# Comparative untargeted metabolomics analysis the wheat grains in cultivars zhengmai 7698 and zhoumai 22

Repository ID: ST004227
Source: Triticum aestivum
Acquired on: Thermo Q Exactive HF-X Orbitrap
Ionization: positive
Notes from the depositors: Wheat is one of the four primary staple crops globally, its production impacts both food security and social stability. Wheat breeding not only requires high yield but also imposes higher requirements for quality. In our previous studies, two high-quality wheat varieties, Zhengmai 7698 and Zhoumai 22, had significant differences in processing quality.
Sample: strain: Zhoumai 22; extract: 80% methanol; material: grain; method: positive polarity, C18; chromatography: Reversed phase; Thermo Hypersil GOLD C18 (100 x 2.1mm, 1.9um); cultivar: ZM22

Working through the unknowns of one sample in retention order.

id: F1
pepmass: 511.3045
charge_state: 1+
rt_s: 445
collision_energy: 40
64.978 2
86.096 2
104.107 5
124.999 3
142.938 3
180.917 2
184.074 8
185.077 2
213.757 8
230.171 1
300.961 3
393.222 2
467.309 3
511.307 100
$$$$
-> By mass alone: 104.107 C5H14NO+, 86.096 C5H12N+. Commonly read as 104.107 (choline), though other structures fit.

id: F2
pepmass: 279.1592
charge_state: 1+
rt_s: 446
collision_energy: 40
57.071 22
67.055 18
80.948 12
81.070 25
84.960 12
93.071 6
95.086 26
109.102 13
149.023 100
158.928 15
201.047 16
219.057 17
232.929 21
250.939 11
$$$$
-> Tentatively Dibutyl phthalate, CCCCOC(=O)c1ccccc1C(=O)OCCCC or a related isomer (C16H22O4, [M+H]+). (p = 0.64) The spectrum may be mixed.
Peak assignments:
  57.071 = C4H9+
  67.055 = C5H7+
  81.070 = C6H9+
  93.071 = C7H9+
  95.086 = C7H11+
  109.102 = C8H13+
  149.023 = C8H5O3+
Structure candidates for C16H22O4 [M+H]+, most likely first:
  Dibutyl phthalate, CCCCOC(=O)c1ccccc1C(=O)OCCCC: 64%
  Diisobutyl phthalate, CC(C)COC(=O)c1ccccc1C(=O)OCC(C)C: 6%
  not listed: 30%

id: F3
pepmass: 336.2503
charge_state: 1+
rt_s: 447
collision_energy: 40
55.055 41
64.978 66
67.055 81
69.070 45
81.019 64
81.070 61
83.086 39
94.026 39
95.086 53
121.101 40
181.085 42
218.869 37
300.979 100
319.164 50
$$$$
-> Ion formula probably C18H35NNaO3+. This ion alone may not settle the call. (p = 0.67).
Peak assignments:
  55.055 = C4H7+
  67.055 = C5H7+
  69.070 = C5H9+
  81.070 = C6H9+
  83.086 = C6H11+
  94.026 = C3H5NNaO+
  95.086 = C7H11+
  121.101 = C9H13+
  181.085 = C8H14NaO3+

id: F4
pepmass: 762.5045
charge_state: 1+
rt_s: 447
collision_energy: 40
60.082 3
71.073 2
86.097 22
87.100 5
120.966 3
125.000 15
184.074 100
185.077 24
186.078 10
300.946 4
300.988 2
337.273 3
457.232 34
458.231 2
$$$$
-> Ion formula probably C41H74NNaO8P+. (p = 0.57) The spectrum may be mixed.
Peak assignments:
  86.097 = C5H12N+
  457.232 = C21H39NaO7P+

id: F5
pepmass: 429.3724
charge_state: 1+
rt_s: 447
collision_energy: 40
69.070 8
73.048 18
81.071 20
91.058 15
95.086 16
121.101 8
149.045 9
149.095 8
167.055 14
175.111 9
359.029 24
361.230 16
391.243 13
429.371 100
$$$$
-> By mass alone: 95.086 C7H11+, 81.071 C6H9+, 69.070 C5H9+.

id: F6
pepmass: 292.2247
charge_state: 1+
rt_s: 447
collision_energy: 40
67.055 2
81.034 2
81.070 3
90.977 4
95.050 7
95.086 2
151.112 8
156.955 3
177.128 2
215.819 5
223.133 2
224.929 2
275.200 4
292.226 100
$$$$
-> Mass differences fit NH3 to 275.200. By mass alone: 95.086 C7H11+, 81.070 C6H9+, 81.034 C5H5O+, 67.055 C5H7+.

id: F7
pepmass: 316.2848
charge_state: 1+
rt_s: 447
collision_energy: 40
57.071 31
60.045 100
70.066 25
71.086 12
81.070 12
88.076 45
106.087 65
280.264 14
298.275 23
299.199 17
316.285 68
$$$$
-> C18H38NO3+; most likely C18H37NO3 as [M+H]+. No structure assigned. (p = 0.83) The spectrum may be mixed.
Peak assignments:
  57.071 = C4H9+
  60.045 = C2H6NO+
  70.066 = C4H8N+
  71.086 = C5H11+
  81.070 = C6H9+
  88.076 = C4H10NO+
  106.087 = C4H12NO2+
  280.264 = C18H34NO+ loss of 2 H2O
  298.275 = C18H36NO2+ loss of H2O
  316.285 = C18H38NO3+ (precursor)
Structure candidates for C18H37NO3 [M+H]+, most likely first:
  2-(hydroxymethyl)-5-tridecylpyrrolidine-3,4-diol, CCCCCCCCCCCCCC1NC(CO)C(O)C1O: 10%
  not listed: 90%

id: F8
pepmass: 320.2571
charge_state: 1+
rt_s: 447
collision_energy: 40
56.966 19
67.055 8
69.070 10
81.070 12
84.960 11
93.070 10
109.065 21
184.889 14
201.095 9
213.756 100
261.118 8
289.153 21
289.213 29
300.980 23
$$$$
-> By mass alone: 93.070 C7H9+, 81.070 C6H9+, 69.070 C5H9+, 67.055 C5H7+.

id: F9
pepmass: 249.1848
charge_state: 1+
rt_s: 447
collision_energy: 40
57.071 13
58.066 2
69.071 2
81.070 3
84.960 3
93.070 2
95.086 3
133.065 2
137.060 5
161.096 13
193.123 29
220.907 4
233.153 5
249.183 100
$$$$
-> Mass differences fit C4H8 to 193.123. Ranked ion formulas (unconfirmed): C16H25O2+ (score 0.81, explains 59%). Under C16H25O2+: peaks explained: 193.123 C12H17O2+, 161.096 C11H13O+, 137.060 C8H9O2+, 133.065 C9H9O+, 95.086 C7H11+, 93.070 C7H9+, 81.070 C6H9+, 69.071 C5H9+, 57.071 C4H9+.

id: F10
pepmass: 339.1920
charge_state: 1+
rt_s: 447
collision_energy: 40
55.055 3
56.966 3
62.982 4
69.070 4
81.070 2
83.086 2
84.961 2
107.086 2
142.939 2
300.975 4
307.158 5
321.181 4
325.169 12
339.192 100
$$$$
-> By mass alone: 107.086 C8H11+, 83.086 C6H11+, 81.070 C6H9+, 69.070 C5H9+, 55.055 C4H7+. The spectrum may be mixed.

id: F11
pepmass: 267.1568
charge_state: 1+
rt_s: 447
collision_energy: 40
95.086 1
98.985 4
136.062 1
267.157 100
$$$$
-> C13H24NaO4+; most likely C13H24O4 as [M+Na]+. No structure assigned. Class: Fatty Acyls. This ion alone may not settle the call. (p = 0.75).
Peak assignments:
  95.086 = C7H11+
  267.157 = C13H24NaO4+ (precursor)

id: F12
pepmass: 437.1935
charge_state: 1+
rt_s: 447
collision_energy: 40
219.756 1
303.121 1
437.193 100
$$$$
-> Ion formula probably C24H30NaO6+. This scan alone may not settle the call. (p = 0.82).
Peak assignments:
  303.121 = C15H20NaO5+
  437.193 = C24H30NaO6+ (precursor)
Structure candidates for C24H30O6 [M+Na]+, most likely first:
  CCc1ccc(C2OC3COC(c4ccc(CC)cc4)OC3C(C(O)CO)O2)cc1: 15%
  Dimethyldibenzylidene sorbitol, Cc1ccc(C2OC3COC(c4ccc(C)c(C)c4)OC3C(C(O)CO)O2)cc1C: 5%
  not listed: 80%

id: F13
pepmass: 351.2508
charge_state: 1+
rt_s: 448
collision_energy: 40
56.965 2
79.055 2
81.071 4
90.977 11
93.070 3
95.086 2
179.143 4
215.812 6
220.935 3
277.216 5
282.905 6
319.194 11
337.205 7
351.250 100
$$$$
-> By mass alone: 95.086 C7H11+, 93.070 C7H9+, 81.071 C6H9+, 79.055 C6H7+. The spectrum may be mixed.

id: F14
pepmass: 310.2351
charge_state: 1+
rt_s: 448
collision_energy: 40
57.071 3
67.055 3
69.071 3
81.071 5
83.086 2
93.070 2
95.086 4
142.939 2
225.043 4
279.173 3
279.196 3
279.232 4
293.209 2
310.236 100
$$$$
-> Mass differences fit NH3 to 293.209. By mass alone: 95.086 C7H11+, 93.070 C7H9+, 83.086 C6H11+, 81.071 C6H9+, 69.071 C5H9+, 67.055 C5H7+, 57.071 C4H9+.

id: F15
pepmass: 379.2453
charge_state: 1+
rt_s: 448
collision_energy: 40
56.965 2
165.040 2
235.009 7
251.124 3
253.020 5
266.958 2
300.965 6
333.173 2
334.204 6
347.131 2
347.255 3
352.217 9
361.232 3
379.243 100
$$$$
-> Unknown.
